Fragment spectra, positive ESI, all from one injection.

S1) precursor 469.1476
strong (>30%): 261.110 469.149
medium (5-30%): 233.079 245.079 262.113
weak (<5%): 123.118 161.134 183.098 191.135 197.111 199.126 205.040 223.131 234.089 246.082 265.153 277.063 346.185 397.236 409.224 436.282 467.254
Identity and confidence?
Best ion formula, uncertain: C23H26NaO9+. Another ion of the same compound would help confirm this. (p = 0.71). Eluted at 283 s.
Fragment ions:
m/z 223.131 C11H20NaO3+
m/z 233.079 C11H14NaO4+
m/z 234.089 C13H14O4+•
m/z 245.079 C12H14NaO4+
m/z 261.110 C13H18NaO4+
m/z 469.149 precursor

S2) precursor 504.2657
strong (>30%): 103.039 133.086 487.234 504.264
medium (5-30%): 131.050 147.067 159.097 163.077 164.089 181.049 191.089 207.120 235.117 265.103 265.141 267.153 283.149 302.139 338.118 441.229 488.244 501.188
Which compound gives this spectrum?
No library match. No formula scored well. Low-mass fragments fit 133.086 C6H13O3+, 103.039 C4H7O3+. Eluted at 168 s.

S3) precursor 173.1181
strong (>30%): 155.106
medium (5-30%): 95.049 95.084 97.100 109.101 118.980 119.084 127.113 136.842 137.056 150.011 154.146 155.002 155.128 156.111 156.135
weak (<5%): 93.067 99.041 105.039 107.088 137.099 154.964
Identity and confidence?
Ion C9H17O3+, likely [M+H]+ of C9H16O3; structure open. This scan alone may not settle the call. (p = 0.89). Eluted at 229 s.
Fragment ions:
m/z 95.049 C6H7O+ (C3H10O2 lost)
m/z 97.100 C7H13+ (C2H4O3 lost)
m/z 109.101 C8H13+ (CH2O2 + H2O lost)
m/z 155.106 C9H15O2+ (H2O lost)
Candidates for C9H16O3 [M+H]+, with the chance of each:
Hexacyclonate, O=C(O)CC1(CO)CCCCC1: 20%
6-(2-hydroxybutyl)oxan-2-one, CCC(O)CC1CCCC(=O)O1: 7%
FA 9:1+1O, O=CCCCCCCCC(=O)O: 7%
8-oxo-nonanoic acid, CC(=O)CCCCCCC(=O)O: 6%
none of these: 60%

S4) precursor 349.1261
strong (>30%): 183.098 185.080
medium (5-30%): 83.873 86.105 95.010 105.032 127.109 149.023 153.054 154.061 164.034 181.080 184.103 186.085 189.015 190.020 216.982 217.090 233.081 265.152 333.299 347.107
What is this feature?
Best ion formula, uncertain: C16H22NaO7+. (p = 0.80). Eluted at 86 s.
Fragment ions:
m/z 95.010 C3H4NaO2+
m/z 149.023 C8H5O3+
m/z 153.054 C8H9O3+
m/z 183.098 C8H16NaO3+
m/z 185.080 C9H13O4+
m/z 189.015 C8H6NaO4+
m/z 233.081 C13H13O4+

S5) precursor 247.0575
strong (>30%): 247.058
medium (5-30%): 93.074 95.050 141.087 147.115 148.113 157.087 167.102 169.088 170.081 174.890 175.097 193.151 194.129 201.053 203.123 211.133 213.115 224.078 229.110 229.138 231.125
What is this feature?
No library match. No formula scored well. Eluted at 161 s.

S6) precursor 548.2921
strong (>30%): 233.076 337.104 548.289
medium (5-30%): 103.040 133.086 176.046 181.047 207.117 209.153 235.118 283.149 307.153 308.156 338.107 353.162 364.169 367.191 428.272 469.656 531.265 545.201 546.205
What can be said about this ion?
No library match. No formula scored well. Losses from the precursor: NH3 to 531.265. Low-mass fragments fit 103.040 C4H7O3+. Eluted at 175 s.

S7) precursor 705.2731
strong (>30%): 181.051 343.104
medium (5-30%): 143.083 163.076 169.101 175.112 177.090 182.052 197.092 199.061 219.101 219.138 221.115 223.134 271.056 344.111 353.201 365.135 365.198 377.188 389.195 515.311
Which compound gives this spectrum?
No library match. No formula scored well. Low-mass fragments fit 169.101 C13H13+. Eluted at 214 s.

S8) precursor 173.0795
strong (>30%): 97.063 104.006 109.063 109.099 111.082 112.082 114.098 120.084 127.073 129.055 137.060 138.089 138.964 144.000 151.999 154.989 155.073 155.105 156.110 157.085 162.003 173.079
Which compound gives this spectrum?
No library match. No formula scored well. Losses from the precursor: CH2O2 to 127.073, CH2O2 + H2O to 109.063. Eluted at 111 s.

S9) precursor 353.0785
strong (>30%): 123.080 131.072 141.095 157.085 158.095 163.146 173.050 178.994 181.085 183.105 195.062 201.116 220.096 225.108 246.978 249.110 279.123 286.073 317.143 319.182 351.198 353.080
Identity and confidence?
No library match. No formula scored well. Eluted at 66 s.

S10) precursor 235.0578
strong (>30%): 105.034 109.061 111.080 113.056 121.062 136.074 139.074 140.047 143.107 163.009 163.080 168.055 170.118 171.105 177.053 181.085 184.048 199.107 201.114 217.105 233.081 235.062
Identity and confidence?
Best ion formula, uncertain: C10H12NaO5+. Another ion of the same compound would help confirm this. Eluted at 79 s.

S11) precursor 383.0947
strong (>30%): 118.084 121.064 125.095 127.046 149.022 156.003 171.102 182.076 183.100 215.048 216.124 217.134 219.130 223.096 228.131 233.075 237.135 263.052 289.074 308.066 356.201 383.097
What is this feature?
Best ion formula, uncertain: C15H20NaO10+. Another ion of the same compound would help confirm this. Eluted at 109 s.

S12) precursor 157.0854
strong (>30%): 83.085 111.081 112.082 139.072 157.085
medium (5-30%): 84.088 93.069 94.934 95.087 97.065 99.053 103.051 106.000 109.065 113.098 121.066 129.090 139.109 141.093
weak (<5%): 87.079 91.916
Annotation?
Ion formula C8H13O3+; adduct and structure open. This scan alone may not settle the call. (p = 0.97). Eluted at 161 s.
Fragment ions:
m/z 83.085 C6H11+ (C2H2O3 lost)
m/z 93.069 C7H9+ (CH2O2 + H2O lost)
m/z 97.065 C6H9O+ (C2H4O2 lost)
m/z 109.065 C7H9O+ (CH4O2 lost)
m/z 111.081 C7H11O+ (CH2O2 lost)
m/z 157.085 precursor
Candidates, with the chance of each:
Suberic acid, O=C(O)CCCCCCC(=O)O as [M+H-H2O]+: 12%
3,3,5-trimethyloxane-2,6-dione, CC1CC(C)(C)C(=O)OC1=O as [M+H]+: 6%
3,3,5,5-tetramethyloxolane-2,4-dione, CC1(C)OC(=O)C(C)(C)C1=O as [M+H]+: 4%
none of these: 78%

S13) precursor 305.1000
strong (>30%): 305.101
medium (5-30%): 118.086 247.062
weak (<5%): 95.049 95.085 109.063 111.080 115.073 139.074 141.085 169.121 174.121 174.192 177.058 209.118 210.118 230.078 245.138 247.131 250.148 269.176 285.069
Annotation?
Best ion formula, uncertain: C14H18NaO6+. Eluted at 193 s.

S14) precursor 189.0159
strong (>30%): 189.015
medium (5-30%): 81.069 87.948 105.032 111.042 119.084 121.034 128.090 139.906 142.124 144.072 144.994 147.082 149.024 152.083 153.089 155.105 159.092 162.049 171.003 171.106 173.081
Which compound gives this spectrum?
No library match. No formula scored well. Eluted at 85 s.

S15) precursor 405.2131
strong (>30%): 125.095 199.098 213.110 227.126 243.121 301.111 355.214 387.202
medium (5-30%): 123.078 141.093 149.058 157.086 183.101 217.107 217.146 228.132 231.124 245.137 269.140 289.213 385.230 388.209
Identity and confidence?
Ion formula C19H33O9+; adduct and structure open. This scan alone may not settle the call. Eluted at 239 s.

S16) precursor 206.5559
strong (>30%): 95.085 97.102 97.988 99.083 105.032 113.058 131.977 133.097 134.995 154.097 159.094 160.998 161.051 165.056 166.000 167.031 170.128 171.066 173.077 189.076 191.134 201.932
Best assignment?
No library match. No formula scored well. Eluted at 75 s.

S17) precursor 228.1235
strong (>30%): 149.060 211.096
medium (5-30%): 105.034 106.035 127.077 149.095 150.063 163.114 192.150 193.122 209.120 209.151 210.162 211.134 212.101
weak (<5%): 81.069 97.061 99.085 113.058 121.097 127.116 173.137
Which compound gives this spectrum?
Best ion formula, uncertain: C11H18NO4+. This scan alone may not settle the call. (p = 0.79). Eluted at 238 s.
Fragment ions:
m/z 81.069 C6H9+
m/z 105.034 C7H5O+
m/z 149.060 C9H9O2+ (C2H9NO2 lost)
m/z 211.096 C11H15O4+ (NH3 lost)

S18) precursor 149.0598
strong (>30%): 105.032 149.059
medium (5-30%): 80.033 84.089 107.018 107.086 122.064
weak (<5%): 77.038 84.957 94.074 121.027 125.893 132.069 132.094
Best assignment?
Ion C9H9O2+, likely [M+H]+ of C9H8O2; structure open. Eluted at 185 s.

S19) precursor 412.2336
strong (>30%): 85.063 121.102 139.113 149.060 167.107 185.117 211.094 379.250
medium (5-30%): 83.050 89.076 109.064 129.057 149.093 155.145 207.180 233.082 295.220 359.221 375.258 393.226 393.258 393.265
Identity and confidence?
Best ion formula, uncertain: C21H34NO7+. Eluted at 274 s.

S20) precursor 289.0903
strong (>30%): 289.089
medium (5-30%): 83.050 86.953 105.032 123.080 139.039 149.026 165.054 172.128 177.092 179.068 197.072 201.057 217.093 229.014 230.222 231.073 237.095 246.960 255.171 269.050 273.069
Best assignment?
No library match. No formula scored well. Low-mass fragments fit 83.050 C5H7O+. Eluted at 112 s.

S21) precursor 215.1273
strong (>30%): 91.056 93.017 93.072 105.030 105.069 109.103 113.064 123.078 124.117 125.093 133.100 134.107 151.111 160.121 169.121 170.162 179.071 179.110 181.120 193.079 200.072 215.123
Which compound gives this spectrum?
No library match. No formula scored well. Losses from the precursor: CH2O2 to 169.121, CH2O2 + H2O to 151.111. Eluted at 232 s.

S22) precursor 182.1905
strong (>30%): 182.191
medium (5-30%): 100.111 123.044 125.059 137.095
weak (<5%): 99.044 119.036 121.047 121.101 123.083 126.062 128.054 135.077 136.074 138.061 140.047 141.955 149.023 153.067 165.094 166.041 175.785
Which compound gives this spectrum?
Best ion formula, uncertain: C12H24N+. Eluted at 170 s.

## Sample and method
Sample origin: Homo sapiens
Mass spectrometer: maXis
Preparation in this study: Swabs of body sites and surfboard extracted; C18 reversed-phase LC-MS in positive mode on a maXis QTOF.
Sample metadata: material: skin swab: Foot; method: C18 reversed phase, positive mode, maXis
Data set: Surferbiome Ireland
Tags: surfer, american gut
